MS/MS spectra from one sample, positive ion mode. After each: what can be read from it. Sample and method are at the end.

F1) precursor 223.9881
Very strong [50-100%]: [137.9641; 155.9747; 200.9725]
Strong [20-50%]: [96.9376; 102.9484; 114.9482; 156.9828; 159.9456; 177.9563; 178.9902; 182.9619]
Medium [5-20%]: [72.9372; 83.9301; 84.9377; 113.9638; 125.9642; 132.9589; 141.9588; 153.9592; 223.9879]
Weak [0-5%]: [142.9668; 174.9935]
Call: Likely inorganic or metal-containing ion. RT = 4.0 min

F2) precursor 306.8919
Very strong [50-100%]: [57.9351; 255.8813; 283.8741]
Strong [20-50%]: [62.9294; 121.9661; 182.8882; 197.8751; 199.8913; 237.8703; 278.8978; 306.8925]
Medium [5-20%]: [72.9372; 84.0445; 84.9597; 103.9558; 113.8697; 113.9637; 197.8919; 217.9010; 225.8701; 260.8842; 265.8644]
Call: Likely inorganic or metal-containing ion. RT = 6.1 min

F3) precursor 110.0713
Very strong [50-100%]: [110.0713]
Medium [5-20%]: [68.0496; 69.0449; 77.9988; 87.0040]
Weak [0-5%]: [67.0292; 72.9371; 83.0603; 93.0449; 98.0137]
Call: Mass differences fit NH3 to 93.0449, HCN to 83.0603. Composition C5H8N3+; not identified further. RT = 5.6 min

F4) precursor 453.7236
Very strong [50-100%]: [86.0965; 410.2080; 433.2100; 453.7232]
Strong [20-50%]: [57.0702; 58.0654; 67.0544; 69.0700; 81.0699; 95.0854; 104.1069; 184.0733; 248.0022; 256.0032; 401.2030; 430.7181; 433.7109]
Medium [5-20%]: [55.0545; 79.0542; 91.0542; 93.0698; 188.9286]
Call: By mass alone: 104.1069 C5H14NO+, 86.0965 C5H12N+, 81.0699 C6H9+, 67.0544 C5H7+, 57.0702 C4H9+. Often a marker: 104.1069 (choline); isomers are possible. Formula: undetermined. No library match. RT = 5.7 min

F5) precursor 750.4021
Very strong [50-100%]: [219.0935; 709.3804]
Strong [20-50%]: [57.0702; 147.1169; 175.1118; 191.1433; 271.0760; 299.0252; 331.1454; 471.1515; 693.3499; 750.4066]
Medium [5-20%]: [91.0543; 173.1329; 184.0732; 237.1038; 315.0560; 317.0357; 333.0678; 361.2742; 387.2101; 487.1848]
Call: By mass alone: 173.1329 C13H17+, 147.1169 C11H15+, 91.0543 C7H7+, 57.0702 C4H9+. Often a marker: 91.0543 (benzyl or tropylium); isomers are possible. Formula: undetermined. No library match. RT = 5.4 min

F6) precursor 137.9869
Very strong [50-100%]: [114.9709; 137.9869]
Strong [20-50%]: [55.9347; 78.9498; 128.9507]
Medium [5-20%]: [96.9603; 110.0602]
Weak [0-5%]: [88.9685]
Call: Likely iron adduct ion: FeC4H6N2+. RT = 7.5 min

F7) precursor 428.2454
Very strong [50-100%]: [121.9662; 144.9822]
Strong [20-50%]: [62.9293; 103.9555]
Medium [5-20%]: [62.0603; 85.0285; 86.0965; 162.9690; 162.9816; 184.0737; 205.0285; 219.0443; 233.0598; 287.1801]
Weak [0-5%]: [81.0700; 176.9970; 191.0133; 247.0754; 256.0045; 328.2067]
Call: By mass alone: 86.0965 C5H12N+, 85.0285 C4H5O2+, 62.0603 C2H8NO+. Formula: undetermined. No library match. RT = 3.6 min

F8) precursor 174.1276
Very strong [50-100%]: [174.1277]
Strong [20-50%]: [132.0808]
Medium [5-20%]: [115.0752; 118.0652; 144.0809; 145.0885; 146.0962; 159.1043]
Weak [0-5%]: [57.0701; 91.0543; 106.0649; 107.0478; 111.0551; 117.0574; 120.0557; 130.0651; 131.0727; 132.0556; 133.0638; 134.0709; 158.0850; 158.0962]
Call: Mass differences fit C2H4 to 146.0962, C3H6 to 132.0808, C4H8 to 118.0652, C5H8 to 106.0649. [M+H]+ of C12H15N, probably 2,2,4-Trimethyl-1,2-dihydroquinoline, CC1=CC(C)(C)Nc2ccccc21. Class: Quinolines and derivatives. RT = 3.7 min.
Ranked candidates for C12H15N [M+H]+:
  2,2,4-Trimethyl-1,2-dihydroquinoline, CC1=CC(C)(C)Nc2ccccc21, p=85%
  other, p=15%

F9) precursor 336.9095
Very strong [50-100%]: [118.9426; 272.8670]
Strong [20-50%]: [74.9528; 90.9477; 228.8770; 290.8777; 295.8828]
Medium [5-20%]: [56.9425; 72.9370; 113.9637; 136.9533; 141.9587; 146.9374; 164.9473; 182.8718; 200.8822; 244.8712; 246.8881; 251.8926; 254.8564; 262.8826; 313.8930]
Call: Likely inorganic or metal-containing ion. RT = 6.1 min

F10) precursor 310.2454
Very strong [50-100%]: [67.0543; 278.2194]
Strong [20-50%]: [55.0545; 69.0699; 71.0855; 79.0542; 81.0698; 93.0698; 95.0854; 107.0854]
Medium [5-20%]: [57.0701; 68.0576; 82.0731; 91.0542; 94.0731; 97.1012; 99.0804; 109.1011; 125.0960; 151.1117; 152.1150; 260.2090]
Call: Mass differences fit CH4O to 278.2194. Best ion formula, uncertain: C19H33O3+. The selected precursor is its M+1 isotope peak. RT = 3.0 min

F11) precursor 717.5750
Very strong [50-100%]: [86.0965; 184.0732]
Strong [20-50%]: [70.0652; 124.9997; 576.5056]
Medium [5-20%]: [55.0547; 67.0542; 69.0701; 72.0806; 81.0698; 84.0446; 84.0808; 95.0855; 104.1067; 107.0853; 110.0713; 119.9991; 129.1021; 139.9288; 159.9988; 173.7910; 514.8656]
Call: By mass alone: 86.0965 C5H12N+, 84.0808 C5H10N+, 81.0698 C6H9+, 70.0652 C4H8N+, 67.0542 C5H7+. Often a marker: 70.0652 (proline immonium); isomers are possible. Formula: undetermined. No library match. RT = 5.7 min

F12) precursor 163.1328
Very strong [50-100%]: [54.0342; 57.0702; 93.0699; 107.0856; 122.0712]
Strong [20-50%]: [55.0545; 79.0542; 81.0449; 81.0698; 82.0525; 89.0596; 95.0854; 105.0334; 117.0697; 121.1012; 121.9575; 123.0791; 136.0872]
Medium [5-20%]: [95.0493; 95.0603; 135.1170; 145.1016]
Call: Ion C8H19O3+, likely [M+H]+ of C8H18O3; structure open. RT = 3.4 min

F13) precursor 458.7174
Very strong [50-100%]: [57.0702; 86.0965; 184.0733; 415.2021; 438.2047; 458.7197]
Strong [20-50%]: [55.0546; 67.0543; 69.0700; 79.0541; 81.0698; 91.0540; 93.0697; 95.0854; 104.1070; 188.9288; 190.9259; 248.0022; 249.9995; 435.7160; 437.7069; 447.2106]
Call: By mass alone: 95.0854 C7H11+, 86.0965 C5H12N+, 69.0700 C5H9+, 57.0702 C4H9+, 55.0546 C4H7+. Formula: undetermined. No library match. RT = 5.7 min

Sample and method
Acquired on: Q Exactive
Preparation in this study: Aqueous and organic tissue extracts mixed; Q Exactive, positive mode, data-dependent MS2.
Run type: pooled QC
Method: Q Exactive, positive mode, ddMS2
Dataset: Mice GIMap Oesophagus Positive
